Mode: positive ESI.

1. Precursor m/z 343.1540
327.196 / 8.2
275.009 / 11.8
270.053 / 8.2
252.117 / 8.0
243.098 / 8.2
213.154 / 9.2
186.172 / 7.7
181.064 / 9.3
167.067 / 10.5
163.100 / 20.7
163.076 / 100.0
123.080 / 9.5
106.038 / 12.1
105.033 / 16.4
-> [M+H]+ of C20H22O5; probably Di(propylene glycol) dibenzoate, CC(COCC(C)OC(=O)c1ccccc1)OC(=O)c1ccccc1 or a near isomer. (p = 0.74). Eluted at 56 s.
Possible structures for C20H22O5 [M+H]+ (probability): Di(propylene glycol) dibenzoate, CC(COCC(C)OC(=O)c1ccccc1)OC(=O)c1ccccc1 43%; 3-(3-benzoyloxypropoxy)propyl benzoate, O=C(OCCCOCCCOC(=O)c1ccccc1)c1ccccc1 6%; 2-(2-benzoyloxypropoxy)propyl benzoate, CC(COC(=O)c1ccccc1)OCC(C)OC(=O)c1ccccc1 4%; not listed 47%
Peak formulas, by exact mass: 105.033 C7H5O+; 123.080 C8H11O+; 163.076 C10H11O2+; 181.064 C13H9O+

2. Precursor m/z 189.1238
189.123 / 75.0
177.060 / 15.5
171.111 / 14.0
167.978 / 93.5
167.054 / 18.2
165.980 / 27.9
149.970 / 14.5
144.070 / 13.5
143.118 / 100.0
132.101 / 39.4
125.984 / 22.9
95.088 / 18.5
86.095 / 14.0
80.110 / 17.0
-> Likely formula C8H16N2O3 ([M+H]+, ion C8H17N2O3+). Much of the strong signal is not assigned to this ion. Eluted at 53 s.

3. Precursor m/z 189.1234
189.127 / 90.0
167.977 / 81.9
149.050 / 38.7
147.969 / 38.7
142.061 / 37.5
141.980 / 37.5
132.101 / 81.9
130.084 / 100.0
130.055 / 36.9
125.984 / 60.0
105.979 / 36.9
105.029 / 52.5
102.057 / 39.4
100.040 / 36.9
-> Small ions: 100.040 C4H6NO2+. Eluted at 60 s.

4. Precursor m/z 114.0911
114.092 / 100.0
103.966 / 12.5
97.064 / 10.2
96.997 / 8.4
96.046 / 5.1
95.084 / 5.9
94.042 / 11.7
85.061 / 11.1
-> Ion formula probably C6H12NO+. Eluted at 61 s.

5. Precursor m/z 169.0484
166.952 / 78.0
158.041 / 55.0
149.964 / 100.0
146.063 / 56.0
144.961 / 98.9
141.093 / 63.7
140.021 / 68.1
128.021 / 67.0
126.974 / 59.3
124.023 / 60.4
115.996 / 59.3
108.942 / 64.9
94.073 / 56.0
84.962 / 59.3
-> Ion formula probably C8H9O4+. This scan alone may not settle the call. Much of the strong signal is not assigned to this ion. Eluted at 76 s.

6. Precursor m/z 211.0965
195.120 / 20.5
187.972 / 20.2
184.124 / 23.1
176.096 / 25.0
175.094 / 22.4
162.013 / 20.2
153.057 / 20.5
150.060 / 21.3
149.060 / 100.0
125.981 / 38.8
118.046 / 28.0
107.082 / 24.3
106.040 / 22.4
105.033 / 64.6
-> Ion formula probably C11H15O4+. Much of the strong signal is not assigned to this ion. Eluted at 57 s.

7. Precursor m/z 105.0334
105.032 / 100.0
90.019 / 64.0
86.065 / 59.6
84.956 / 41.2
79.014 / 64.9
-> Ion formula probably C7H5O+. This scan alone may not settle the call. Much of the strong signal is not assigned to this ion. Eluted at 70 s.

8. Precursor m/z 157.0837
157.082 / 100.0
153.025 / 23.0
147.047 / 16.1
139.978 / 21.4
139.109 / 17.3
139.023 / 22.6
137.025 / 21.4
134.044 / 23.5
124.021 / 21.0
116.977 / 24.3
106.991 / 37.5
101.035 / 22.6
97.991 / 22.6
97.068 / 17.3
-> The ion is C6H14NaO3+. This ion alone may not settle the call. Much of the strong signal is not assigned to this ion. Eluted at 61 s.

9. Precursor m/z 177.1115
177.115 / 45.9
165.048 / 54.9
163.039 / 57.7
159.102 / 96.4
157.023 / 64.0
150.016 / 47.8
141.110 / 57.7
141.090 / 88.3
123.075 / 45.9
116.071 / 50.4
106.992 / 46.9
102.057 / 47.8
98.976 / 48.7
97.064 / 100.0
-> Ion formula probably C8H17O4+. This scan alone may not settle the call. Much of the strong signal is not assigned to this ion. Eluted at 70 s.

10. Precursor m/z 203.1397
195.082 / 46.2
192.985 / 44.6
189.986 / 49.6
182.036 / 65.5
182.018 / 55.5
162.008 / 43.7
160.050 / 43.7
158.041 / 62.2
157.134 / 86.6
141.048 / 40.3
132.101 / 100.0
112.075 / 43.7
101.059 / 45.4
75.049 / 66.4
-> Precursor loses CH2O2 to 157.134, C3H9NO2 to 112.075. Eluted at 55 s.

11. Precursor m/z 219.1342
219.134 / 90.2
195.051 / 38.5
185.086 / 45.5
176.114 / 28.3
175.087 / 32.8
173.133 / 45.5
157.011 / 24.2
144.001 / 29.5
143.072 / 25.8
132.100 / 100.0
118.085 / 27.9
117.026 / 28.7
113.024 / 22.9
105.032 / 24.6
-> Ion formula probably C9H19N2O4+. Much of the strong signal is not assigned to this ion. Eluted at 50 s.

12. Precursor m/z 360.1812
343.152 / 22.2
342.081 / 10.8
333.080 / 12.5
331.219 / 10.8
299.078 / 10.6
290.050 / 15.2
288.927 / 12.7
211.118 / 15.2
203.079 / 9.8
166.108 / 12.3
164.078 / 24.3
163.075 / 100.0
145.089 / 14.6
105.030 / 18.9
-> Ion formula probably C20H26NO5+. (p = 0.57). Eluted at 63 s.
Possible structures for C20H22O5 [M+NH4]+ (probability): Di(propylene glycol) dibenzoate, CC(COCC(C)OC(=O)c1ccccc1)OC(=O)c1ccccc1 13%; not listed 87%
Peak formulas, by exact mass: 163.075 C10H11O2+; 166.108 C6H16NO4+; 343.152 C20H23O5+ loss of NH3

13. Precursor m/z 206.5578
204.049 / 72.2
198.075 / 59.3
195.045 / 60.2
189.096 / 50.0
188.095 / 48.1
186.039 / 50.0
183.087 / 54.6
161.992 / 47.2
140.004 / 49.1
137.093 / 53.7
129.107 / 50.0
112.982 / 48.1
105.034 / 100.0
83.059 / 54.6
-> Not annotated. Eluted at 72 s.

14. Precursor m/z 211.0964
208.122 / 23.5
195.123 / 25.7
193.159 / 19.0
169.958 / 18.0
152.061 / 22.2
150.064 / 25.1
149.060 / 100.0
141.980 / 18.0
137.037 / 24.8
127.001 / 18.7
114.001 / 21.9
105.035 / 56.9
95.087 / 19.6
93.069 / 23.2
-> Likely formula C11H14O4 ([M+H]+, ion C11H15O4+). Much of the strong signal is not assigned to this ion. Eluted at 61 s.

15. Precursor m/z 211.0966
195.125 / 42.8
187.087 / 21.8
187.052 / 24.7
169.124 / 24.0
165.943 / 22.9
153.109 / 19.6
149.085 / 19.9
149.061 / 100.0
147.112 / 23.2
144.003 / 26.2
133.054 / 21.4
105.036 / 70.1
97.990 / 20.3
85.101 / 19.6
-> Ion formula probably C11H15O4+. Much of the strong signal is not assigned to this ion. Eluted at 58 s.

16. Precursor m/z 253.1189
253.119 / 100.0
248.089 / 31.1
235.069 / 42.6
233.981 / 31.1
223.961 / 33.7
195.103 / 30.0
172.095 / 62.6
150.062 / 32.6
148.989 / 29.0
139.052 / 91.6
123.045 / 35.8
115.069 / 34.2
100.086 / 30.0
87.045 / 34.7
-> Ion formula probably C12H17N2O4+. This scan alone may not settle the call. Much of the strong signal is not assigned to this ion. Eluted at 58 s.

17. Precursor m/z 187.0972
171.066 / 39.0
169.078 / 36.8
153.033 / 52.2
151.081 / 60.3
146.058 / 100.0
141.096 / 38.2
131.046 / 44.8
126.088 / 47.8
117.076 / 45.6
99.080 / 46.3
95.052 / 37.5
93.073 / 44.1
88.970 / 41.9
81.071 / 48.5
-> Ion formula probably C9H15O4+. This ion alone may not settle the call. Much of the strong signal is not assigned to this ion. Eluted at 78 s.

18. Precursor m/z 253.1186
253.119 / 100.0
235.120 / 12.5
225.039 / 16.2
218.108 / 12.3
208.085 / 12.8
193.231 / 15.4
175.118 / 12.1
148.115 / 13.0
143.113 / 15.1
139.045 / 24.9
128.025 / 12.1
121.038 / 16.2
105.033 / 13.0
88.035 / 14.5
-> Ion formula probably C12H17N2O4+. This scan alone may not settle the call. Eluted at 57 s.

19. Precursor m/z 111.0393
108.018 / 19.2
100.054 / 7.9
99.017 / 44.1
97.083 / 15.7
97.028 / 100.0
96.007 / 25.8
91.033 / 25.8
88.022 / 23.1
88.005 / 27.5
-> Precursor loses HF to 91.033. Eluted at 75 s.

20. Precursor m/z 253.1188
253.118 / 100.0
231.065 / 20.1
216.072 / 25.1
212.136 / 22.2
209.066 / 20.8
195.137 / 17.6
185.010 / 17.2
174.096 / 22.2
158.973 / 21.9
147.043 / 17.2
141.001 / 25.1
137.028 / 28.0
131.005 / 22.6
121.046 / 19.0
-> Ion formula probably C12H17N2O4+. This scan alone may not settle the call. Much of the strong signal is not assigned to this ion. Eluted at 60 s.

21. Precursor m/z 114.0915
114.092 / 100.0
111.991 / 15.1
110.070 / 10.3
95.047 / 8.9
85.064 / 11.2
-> The ion is C6H12NO+. Eluted at 78 s.

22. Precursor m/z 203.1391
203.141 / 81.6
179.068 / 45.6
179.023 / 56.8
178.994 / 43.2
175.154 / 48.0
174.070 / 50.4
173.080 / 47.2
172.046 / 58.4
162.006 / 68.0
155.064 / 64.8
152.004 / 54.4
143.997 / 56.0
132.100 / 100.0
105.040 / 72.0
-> Ion formula probably C9H19N2O3+. This scan alone may not settle the call. Much of the strong signal is not assigned to this ion. Eluted at 57 s.

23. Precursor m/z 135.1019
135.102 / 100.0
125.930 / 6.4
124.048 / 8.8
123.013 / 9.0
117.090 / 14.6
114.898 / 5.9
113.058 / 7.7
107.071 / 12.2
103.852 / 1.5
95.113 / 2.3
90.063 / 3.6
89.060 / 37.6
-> Likely formula C6H14O3 ([M+H]+, ion C6H15O3+). This scan alone may not settle the call. (p = 0.86). Eluted at 81 s.
Possible structures for C6H14O3 [M+H]+ (probability): 2-(2-Ethoxyethoxy)ethanol, CCOCCOCCO 35%; not listed 65%
Peak formulas, by exact mass: 89.060 C4H9O2+ loss of C2H6O; 107.071 C4H11O3+ loss of C2H4; 117.090 C6H13O2+ loss of H2O; 135.102 precursor

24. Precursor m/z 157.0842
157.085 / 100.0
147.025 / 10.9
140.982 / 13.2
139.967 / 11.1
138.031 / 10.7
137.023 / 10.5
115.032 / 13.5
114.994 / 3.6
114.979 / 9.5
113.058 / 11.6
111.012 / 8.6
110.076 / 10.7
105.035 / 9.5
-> The ion is C6H14NaO3+. This ion alone may not settle the call. Eluted at 63 s.

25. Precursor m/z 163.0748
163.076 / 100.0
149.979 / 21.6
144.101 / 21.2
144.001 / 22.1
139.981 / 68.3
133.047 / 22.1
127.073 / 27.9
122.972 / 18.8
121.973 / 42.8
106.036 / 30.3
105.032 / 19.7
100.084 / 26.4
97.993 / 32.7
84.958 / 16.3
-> Ion formula probably C10H11O2+. This scan alone may not settle the call. Much of the strong signal is not assigned to this ion. Eluted at 57 s.

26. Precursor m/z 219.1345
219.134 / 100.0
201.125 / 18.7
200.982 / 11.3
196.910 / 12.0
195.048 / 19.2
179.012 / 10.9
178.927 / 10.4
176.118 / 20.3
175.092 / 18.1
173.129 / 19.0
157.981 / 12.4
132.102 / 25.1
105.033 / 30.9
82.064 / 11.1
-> Ion formula probably C9H19N2O4+. Eluted at 49 s.

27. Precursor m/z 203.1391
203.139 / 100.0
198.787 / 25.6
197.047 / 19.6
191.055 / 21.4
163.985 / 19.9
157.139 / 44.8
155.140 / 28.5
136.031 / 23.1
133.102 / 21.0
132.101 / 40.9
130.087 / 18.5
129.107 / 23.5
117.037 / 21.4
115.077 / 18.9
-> Ion formula probably C9H19N2O3+. This scan alone may not settle the call. Much of the strong signal is not assigned to this ion. Eluted at 54 s.

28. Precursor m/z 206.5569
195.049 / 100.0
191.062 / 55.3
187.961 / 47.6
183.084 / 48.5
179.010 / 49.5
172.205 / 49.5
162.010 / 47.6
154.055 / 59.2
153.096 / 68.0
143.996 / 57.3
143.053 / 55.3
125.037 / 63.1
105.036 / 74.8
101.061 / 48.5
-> No confident match or formula. Eluted at 68 s.

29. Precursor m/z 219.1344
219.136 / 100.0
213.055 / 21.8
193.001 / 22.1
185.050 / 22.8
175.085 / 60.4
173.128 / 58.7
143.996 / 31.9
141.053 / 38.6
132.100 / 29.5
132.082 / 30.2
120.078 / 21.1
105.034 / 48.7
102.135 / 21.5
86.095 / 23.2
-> Ion formula probably C9H19N2O4+. This scan alone may not settle the call. Eluted at 52 s.

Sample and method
Organism: Homo sapiens
Mass spectrometer: maXis (Bruker Daltonics maXis series)
Preparation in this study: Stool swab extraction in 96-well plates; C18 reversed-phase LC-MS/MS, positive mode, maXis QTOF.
Material: human stool
Project: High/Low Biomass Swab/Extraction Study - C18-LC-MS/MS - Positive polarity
Tags: HighBiomass, LowBiomass
